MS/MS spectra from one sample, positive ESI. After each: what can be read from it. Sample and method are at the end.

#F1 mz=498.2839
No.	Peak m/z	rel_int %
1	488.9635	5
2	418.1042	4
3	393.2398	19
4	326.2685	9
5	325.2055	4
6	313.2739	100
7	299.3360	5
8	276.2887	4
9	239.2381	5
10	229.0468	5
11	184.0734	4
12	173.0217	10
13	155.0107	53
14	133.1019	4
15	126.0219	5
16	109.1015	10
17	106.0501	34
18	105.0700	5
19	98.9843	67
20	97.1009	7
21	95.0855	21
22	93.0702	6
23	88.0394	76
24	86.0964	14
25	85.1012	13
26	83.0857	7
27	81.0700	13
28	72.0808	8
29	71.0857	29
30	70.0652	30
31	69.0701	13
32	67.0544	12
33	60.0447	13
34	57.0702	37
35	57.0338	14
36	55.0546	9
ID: Tentatively the lipid LPS 16:0 (C22H44NO9P, [M+H]+). Estimated probability 0.60. tR 8.5 min.
Fragment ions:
m/z 393.2398 C19H38O6P+
m/z 326.2685 C19H36NO3+
m/z 313.2739 C19H37O3+
m/z 239.2381 C16H31O+
m/z 229.0468 C6H14O7P+
m/z 184.0734 C5H15NO4P+
m/z 173.0217 C3H10O6P+
m/z 155.0107 C3H8O5P+
m/z 133.1019 C10H13+
m/z 109.1015 C8H13+
m/z 106.0501 C3H8NO3+
m/z 105.0700 C8H9+
m/z 98.9843 H4O4P+
m/z 97.1009 C7H13+
m/z 95.0855 C7H11+
m/z 93.0702 C7H9+
m/z 88.0394 C3H6NO2+
m/z 86.0964 C5H12N+
m/z 85.1012 C6H13+
m/z 83.0857 C6H11+
m/z 81.0700 C6H9+
m/z 72.0808 C4H10N+
m/z 71.0857 C5H11+
m/z 70.0652 C4H8N+
m/z 69.0701 C5H9+
m/z 67.0544 C5H7+
m/z 60.0447 C2H6NO+
m/z 57.0702 C4H9+
m/z 57.0338 C3H5O+
m/z 55.0546 C4H7+

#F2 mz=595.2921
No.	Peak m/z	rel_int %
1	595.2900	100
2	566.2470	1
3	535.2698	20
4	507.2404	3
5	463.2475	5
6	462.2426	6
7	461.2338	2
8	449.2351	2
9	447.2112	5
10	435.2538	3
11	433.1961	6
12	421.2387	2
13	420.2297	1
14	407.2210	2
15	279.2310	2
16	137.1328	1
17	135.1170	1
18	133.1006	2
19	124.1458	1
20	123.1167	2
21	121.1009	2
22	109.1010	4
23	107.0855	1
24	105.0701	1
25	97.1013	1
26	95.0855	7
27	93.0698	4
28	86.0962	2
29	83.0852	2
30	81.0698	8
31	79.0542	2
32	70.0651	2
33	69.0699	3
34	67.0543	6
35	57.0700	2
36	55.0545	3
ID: Precursor loses C2H4O2 to 535.2698, C6H10O4 to 449.2351. Low-mass fragments fit 137.1328 C10H17+, 135.1170 C10H15+, 123.1167 C9H15+, 121.1009 C9H13+, 109.1010 C8H13+, 107.0855 C8H11+, 105.0701 C8H9+, 97.1013 C7H13+, 95.0855 C7H11+, 93.0698 C7H9+, 86.0962 C5H12N+, 83.0852 C6H11+, 81.0698 C6H9+, 79.0542 C6H7+, 70.0651 C4H8N+, 69.0699 C5H9+, 67.0543 C5H7+, 57.0700 C4H9+, 55.0545 C4H7+. tR 8.7 min.

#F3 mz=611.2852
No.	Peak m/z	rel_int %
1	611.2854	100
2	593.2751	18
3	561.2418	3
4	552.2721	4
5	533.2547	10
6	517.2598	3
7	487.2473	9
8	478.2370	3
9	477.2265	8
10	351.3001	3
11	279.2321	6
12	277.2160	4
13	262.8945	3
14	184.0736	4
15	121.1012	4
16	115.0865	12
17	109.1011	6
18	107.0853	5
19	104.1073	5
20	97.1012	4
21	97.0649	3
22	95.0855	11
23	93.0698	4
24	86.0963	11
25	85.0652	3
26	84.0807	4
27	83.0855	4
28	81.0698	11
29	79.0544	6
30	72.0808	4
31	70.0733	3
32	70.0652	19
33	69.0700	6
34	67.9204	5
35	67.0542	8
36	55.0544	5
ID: Precursor loses H2O to 593.2751. Low-mass fragments fit 121.1012 C9H13+, 115.0865 C5H11N2O+, 109.1011 C8H13+, 107.0853 C8H11+, 104.1073 C5H14NO+, 97.1012 C7H13+, 97.0649 C6H9O+, 95.0855 C7H11+, 93.0698 C7H9+, 86.0963 C5H12N+, 85.0652 C5H9O+, 84.0807 C5H10N+, 83.0855 C6H11+, 81.0698 C6H9+, 79.0544 C6H7+, 72.0808 C4H10N+, 70.0652 C4H8N+, 69.0700 C5H9+, 67.0542 C5H7+, 55.0544 C4H7+. tR 8.5 min.

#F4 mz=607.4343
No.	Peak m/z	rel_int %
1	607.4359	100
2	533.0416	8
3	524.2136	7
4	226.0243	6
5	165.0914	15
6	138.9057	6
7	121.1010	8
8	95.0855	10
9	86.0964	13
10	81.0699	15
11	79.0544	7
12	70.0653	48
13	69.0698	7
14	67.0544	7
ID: Low-mass fragments fit 165.0914 C10H13O2+, 121.1010 C9H13+, 95.0855 C7H11+, 86.0964 C5H12N+, 81.0699 C6H9+, 79.0544 C6H7+, 70.0653 C4H8N+, 69.0698 C5H9+, 67.0544 C5H7+. Candidate ion formulas, none certain: C34H59N2O7+ (score 0.10, explains 76%). tR 8.6 min.

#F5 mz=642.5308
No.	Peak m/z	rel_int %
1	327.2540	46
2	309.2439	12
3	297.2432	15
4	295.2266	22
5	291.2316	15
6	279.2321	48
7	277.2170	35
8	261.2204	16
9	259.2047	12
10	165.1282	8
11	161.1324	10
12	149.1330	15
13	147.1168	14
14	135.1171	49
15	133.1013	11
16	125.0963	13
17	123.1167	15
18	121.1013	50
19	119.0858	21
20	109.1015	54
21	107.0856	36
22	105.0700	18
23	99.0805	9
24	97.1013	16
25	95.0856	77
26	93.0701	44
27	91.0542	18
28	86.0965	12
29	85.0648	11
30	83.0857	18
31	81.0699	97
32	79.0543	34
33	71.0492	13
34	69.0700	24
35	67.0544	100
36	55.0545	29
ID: Ion formula probably C37H72NO7+. Estimated probability 0.52. tR 8.7 min.
Fragment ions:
m/z 327.2540 C19H35O4+
m/z 309.2439 C19H33O3+
m/z 297.2432 C18H33O3+
m/z 295.2266 C18H31O3+
m/z 291.2316 C19H31O2+
m/z 279.2321 C18H31O2+
m/z 277.2170 C18H29O2+
m/z 261.2204 C18H29O+
m/z 165.1282 C11H17O+
m/z 161.1324 C12H17+
m/z 149.1330 C11H17+
m/z 147.1168 C11H15+
m/z 135.1171 C10H15+
m/z 133.1013 C10H13+
m/z 125.0963 C8H13O+
m/z 123.1167 C9H15+
m/z 121.1013 C9H13+
m/z 119.0858 C9H11+
m/z 109.1015 C8H13+
m/z 107.0856 C8H11+
m/z 105.0700 C8H9+
m/z 99.0805 C6H11O+
m/z 97.1013 C7H13+
m/z 95.0856 C7H11+
m/z 93.0701 C7H9+
m/z 91.0542 C7H7+
m/z 85.0648 C5H9O+
m/z 83.0857 C6H11+
m/z 81.0699 C6H9+
m/z 79.0543 C6H7+
m/z 71.0492 C4H7O+
m/z 69.0700 C5H9+
m/z 67.0544 C5H7+
m/z 55.0545 C4H7+

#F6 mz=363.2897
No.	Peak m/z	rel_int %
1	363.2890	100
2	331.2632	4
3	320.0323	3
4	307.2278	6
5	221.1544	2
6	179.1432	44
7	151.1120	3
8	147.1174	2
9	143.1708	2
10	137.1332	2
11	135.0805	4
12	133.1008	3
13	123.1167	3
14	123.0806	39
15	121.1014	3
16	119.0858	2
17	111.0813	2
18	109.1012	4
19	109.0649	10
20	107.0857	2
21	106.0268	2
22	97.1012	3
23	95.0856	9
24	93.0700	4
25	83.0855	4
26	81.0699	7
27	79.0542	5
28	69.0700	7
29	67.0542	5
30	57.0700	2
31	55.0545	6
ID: Tentatively methyl 11-(3,4-dimethyl-5-pentylfuran-2-yl)undec-10-enoate, CCCCCc1oc(C=CCCCCCCCCC(=O)OC)c(C)c1C or a related isomer (C23H38O3, [M+H]+). Estimated probability 0.56. tR 8.6 min.
Chance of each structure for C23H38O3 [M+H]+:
methyl 11-(3,4-dimethyl-5-pentylfuran-2-yl)undec-10-enoate, CCCCCc1oc(C=CCCCCCCCCC(=O)OC)c(C)c1C: 56%
none of these: 44%
Fragment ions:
m/z 363.2890 C23H39O3+ precursor
m/z 331.2632 C22H35O2+ (loss of CH4O)
m/z 307.2278 C19H31O3+ (loss of C4H8)
m/z 221.1544 C14H21O2+
m/z 179.1432 C12H19O+
m/z 151.1120 C10H15O+
m/z 147.1174 C11H15+
m/z 137.1332 C10H17+
m/z 135.0805 C9H11O+
m/z 133.1008 C10H13+
m/z 123.1167 C9H15+
m/z 123.0806 C8H11O+
m/z 121.1014 C9H13+
m/z 119.0858 C9H11+
m/z 111.0813 C7H11O+
m/z 109.1012 C8H13+
m/z 109.0649 C7H9O+
m/z 107.0857 C8H11+
m/z 97.1012 C7H13+
m/z 95.0856 C7H11+
m/z 93.0700 C7H9+
m/z 83.0855 C6H11+
m/z 81.0699 C6H9+
m/z 79.0542 C6H7+
m/z 69.0700 C5H9+
m/z 67.0542 C5H7+
m/z 57.0700 C4H9+
m/z 55.0545 C4H7+

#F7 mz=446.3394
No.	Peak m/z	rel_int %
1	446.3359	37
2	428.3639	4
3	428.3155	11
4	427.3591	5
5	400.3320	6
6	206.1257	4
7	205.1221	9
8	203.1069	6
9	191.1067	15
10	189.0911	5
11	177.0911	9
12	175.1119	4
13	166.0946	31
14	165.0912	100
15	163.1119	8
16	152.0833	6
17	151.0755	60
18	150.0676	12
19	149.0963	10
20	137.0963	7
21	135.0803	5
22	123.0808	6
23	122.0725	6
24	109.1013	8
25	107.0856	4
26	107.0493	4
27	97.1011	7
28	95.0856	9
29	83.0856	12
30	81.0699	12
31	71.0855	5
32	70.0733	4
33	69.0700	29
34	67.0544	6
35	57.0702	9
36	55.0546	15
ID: Low-mass fragments fit 163.1119 C11H15O+, 149.0963 C10H13O+, 137.0963 C9H13O+, 123.0808 C8H11O+, 109.1013 C8H13+, 97.1011 C7H13+, 95.0856 C7H11+, 83.0856 C6H11+, 81.0699 C6H9+, 69.0700 C5H9+, 67.0544 C5H7+, 57.0702 C4H9+, 55.0546 C4H7+. tR 8.6 min.

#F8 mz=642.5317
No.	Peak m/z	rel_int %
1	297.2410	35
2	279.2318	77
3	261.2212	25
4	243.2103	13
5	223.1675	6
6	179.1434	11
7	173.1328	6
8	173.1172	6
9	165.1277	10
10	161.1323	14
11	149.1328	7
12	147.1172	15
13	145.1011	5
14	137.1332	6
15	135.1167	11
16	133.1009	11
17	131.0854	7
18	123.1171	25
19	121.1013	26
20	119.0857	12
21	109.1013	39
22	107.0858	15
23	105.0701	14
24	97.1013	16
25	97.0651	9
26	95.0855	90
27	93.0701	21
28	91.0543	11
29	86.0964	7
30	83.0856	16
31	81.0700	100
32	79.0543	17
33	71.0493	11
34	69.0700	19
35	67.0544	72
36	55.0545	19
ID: Ion formula probably C37H72NO7+. Estimated probability 0.52. tR 8.6 min.
Fragment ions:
m/z 279.2318 C18H31O2+
m/z 261.2212 C18H29O+
m/z 243.2103 C18H27+
m/z 179.1434 C12H19O+
m/z 173.1328 C13H17+
m/z 173.1172 C9H17O3+
m/z 165.1277 C11H17O+
m/z 161.1323 C12H17+
m/z 149.1328 C11H17+
m/z 147.1172 C11H15+
m/z 145.1011 C11H13+
m/z 137.1332 C10H17+
m/z 135.1167 C10H15+
m/z 133.1009 C10H13+
m/z 131.0854 C10H11+
m/z 123.1171 C9H15+
m/z 121.1013 C9H13+
m/z 119.0857 C9H11+
m/z 109.1013 C8H13+
m/z 107.0858 C8H11+
m/z 105.0701 C8H9+
m/z 97.1013 C7H13+
m/z 97.0651 C6H9O+
m/z 95.0855 C7H11+
m/z 93.0701 C7H9+
m/z 91.0543 C7H7+
m/z 83.0856 C6H11+
m/z 81.0700 C6H9+
m/z 79.0543 C6H7+
m/z 71.0493 C4H7O+
m/z 69.0700 C5H9+
m/z 67.0544 C5H7+
m/z 55.0545 C4H7+

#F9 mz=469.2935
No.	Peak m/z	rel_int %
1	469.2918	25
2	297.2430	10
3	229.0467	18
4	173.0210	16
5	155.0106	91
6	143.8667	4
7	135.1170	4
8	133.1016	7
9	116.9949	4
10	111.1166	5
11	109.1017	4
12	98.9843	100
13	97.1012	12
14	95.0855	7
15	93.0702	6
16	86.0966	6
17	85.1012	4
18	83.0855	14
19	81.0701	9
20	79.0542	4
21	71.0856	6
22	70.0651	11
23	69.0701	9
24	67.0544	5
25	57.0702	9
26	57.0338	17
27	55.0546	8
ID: Low-mass fragments fit 133.1016 C10H13+, 111.1166 C8H15+, 97.1012 C7H13+, 95.0855 C7H11+, 93.0702 C7H9+, 86.0966 C5H12N+, 83.0855 C6H11+, 81.0701 C6H9+, 71.0856 C5H11+, 70.0651 C4H8N+, 69.0701 C5H9+, 57.0702 C4H9+, 57.0338 C3H5O+, 55.0546 C4H7+. tR 8.5 min.

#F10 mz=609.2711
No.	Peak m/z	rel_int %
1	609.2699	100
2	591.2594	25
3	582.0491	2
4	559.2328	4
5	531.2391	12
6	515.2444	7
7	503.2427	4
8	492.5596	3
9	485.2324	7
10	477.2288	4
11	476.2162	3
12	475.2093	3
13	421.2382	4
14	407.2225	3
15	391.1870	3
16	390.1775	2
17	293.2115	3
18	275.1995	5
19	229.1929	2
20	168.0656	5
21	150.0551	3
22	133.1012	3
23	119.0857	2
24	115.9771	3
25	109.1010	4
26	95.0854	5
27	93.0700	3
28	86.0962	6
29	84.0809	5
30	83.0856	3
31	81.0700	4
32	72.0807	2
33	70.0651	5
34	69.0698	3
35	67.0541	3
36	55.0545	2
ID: C35H37N4O6+; most likely C35H36N4O6 as [M+H]+. No structure assigned. Likely class: Tetrapyrroles and derivatives. Estimated probability 0.76. tR 8.5 min.
Fragment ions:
m/z 609.2699 C35H37N4O6+ precursor
m/z 591.2594 C35H35N4O5+ (loss of H2O)
m/z 559.2328 C34H31N4O4+ (loss of CH6O2)
m/z 531.2391 C33H31N4O3+ (loss of C2H6O3)
m/z 477.2288 C30H29N4O2+
m/z 475.2093 C27H29N3O5+•
m/z 391.1870 C20H27N2O6+
m/z 275.1995 C16H25N3O+•
m/z 168.0656 C8H10NO3+
m/z 150.0551 C8H8NO2+
m/z 133.1012 C10H13+
m/z 119.0857 C9H11+
m/z 109.1010 C8H13+
m/z 95.0854 C7H11+
m/z 93.0700 C7H9+
m/z 86.0962 C5H12N+
m/z 84.0809 C5H10N+
m/z 83.0856 C6H11+
m/z 81.0700 C6H9+
m/z 72.0807 C4H10N+
m/z 70.0651 C4H8N+
m/z 69.0698 C5H9+
m/z 67.0541 C5H7+
m/z 55.0545 C4H7+

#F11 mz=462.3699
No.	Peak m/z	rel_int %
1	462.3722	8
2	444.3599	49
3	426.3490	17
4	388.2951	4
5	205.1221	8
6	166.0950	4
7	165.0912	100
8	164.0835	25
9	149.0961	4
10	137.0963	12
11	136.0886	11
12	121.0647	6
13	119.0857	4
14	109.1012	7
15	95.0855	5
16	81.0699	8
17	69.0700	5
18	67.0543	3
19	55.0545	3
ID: Precursor loses H2O to 444.3599, 2 H2O to 426.3490. Candidate ion formulas, none certain: C27H48N3O3+ (score 0.88, explains 97%); C25H53NO4P+ (score 0.11, explains 94%). The first would be C27H47N3O3 as [M+H]+. If C27H48N3O3+: peaks explained: 444.3599 C27H46N3O2+, 426.3490 C27H44N3O+, 205.1221 C13H17O2+, 165.0912 C10H13O2+, 137.0963 C9H13O+, 121.0647 C8H9O+, 119.0857 C9H11+, 109.1012 C8H13+, 95.0855 C7H11+, 81.0699 C6H9+, 69.0700 C5H9+. tR 8.5 min.

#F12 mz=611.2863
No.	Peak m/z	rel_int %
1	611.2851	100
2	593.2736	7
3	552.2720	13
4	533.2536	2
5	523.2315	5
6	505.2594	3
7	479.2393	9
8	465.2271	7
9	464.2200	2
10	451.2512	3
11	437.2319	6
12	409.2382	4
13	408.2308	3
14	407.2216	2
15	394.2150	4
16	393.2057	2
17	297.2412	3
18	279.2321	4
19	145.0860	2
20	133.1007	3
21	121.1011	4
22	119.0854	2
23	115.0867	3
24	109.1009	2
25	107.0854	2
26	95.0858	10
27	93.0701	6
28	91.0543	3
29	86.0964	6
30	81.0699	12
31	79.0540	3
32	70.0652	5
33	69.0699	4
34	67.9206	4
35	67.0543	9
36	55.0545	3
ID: Ion formula probably C35H39N4O6+. Another ion of the same compound would help confirm this. Estimated probability 0.63. tR 8.5 min.
Fragment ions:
m/z 611.2851 C35H39N4O6+ precursor
m/z 552.2720 C33H36N4O4+•
m/z 533.2536 C33H33N4O3+ (loss of C2H6O3)
m/z 437.2319 C27H33O5+
m/z 393.2057 C25H29O4+
m/z 145.0860 C7H13O3+
m/z 133.1007 C10H13+
m/z 121.1011 C9H13+
m/z 119.0854 C9H11+
m/z 115.0867 C5H11N2O+
m/z 109.1009 C8H13+
m/z 107.0854 C8H11+
m/z 95.0858 C7H11+
m/z 93.0701 C7H9+
m/z 91.0543 C7H7+
m/z 86.0964 C5H12N+
m/z 81.0699 C6H9+
m/z 79.0540 C6H7+
m/z 70.0652 C4H8N+
m/z 69.0699 C5H9+
m/z 67.0543 C5H7+
m/z 55.0545 C4H7+

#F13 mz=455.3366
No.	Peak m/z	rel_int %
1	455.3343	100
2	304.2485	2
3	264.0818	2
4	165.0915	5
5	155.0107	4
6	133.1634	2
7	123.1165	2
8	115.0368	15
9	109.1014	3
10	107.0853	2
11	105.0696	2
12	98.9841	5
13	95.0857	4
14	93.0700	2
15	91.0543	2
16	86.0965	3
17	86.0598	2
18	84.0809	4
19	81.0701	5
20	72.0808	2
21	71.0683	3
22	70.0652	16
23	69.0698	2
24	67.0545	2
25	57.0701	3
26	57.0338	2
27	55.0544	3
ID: Low-mass fragments fit 165.0915 C10H13O2+, 123.1165 C9H15+, 109.1014 C8H13+, 107.0853 C8H11+, 105.0696 C8H9+, 95.0857 C7H11+, 93.0700 C7H9+, 91.0543 C7H7+, 86.0965 C5H12N+, 86.0598 C4H8NO+, 84.0809 C5H10N+, 81.0701 C6H9+, 72.0808 C4H10N+, 70.0652 C4H8N+, 69.0698 C5H9+, 67.0545 C5H7+, 57.0701 C4H9+, 57.0338 C3H5O+, 55.0544 C4H7+. tR 8.6 min.

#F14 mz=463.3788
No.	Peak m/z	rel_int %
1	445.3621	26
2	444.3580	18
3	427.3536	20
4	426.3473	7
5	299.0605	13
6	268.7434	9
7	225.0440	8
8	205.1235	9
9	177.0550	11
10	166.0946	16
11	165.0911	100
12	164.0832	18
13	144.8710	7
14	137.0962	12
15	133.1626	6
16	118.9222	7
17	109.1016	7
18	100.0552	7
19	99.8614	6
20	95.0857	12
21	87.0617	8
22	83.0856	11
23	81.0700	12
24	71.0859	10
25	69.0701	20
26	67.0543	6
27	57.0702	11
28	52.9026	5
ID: Tentatively Cc1c(C)c2c(c(C)c1O)CCC(C)(CCCC(C)CCCC(C)(O)CCCC(C)(C)O)O2 or a related isomer (C29H50O4, [M+H]+). Likely class: Prenol lipids. Estimated probability 0.52. tR 8.7 min.
Chance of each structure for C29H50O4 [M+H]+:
Cc1c(C)c2c(c(C)c1O)CCC(C)(CCCC(C)CCCC(C)(O)CCCC(C)(C)O)O2: 32%
Cc1c(C)c2c(c(C)c1O)CC(OO)C(C)(CCCC(C)CCCC(C)CCCC(C)C)O2: 6%
CC1=C(C)C(=O)C(CCC(C)(O)CCCC(C)CCCC(C)CCCC(C)CO)=C(C)C1=O: 3%
none of these: 59%
Fragment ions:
m/z 177.0550 C10H9O3+
m/z 165.0911 C10H13O2+
m/z 164.0832 C10H12O2+•
m/z 137.0962 C9H13O+
m/z 109.1016 C8H13+
m/z 95.0857 C7H11+
m/z 83.0856 C6H11+
m/z 81.0700 C6H9+
m/z 71.0859 C5H11+
m/z 69.0701 C5H9+
m/z 67.0543 C5H7+
m/z 57.0702 C4H9+

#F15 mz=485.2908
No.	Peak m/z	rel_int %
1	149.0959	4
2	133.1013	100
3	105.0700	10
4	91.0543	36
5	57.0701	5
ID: Tentatively CCCc1ccc(C2OC(C(O)CO)C3OC(c4ccc(CCC)cc4)OC(CCC)C3O2)cc1 or a related isomer (C29H40O6, [M+H]+). Another ion of the same compound would help confirm this. Estimated probability 0.53. tR 8.7 min.
Fragment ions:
m/z 149.0959 C10H13O+
m/z 133.1013 C10H13+
m/z 105.0700 C8H9+
m/z 91.0543 C7H7+
m/z 57.0701 C4H9+

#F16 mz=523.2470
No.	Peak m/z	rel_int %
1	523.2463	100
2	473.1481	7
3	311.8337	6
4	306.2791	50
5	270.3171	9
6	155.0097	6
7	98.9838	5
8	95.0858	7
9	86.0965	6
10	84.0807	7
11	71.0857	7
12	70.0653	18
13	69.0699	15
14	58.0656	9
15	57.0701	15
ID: Low-mass fragments fit 95.0858 C7H11+, 86.0965 C5H12N+, 84.0807 C5H10N+, 71.0857 C5H11+, 70.0653 C4H8N+, 69.0699 C5H9+, 58.0656 C3H8N+, 57.0701 C4H9+. tR 8.6 min.

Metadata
Sample origin: Mus musculus
Acquired on: Q Exactive
Method: Q Exactive
Material: feces
Strain: C57BL/6J
Title: Hyperglycemic Gut Antibiotic Resilience
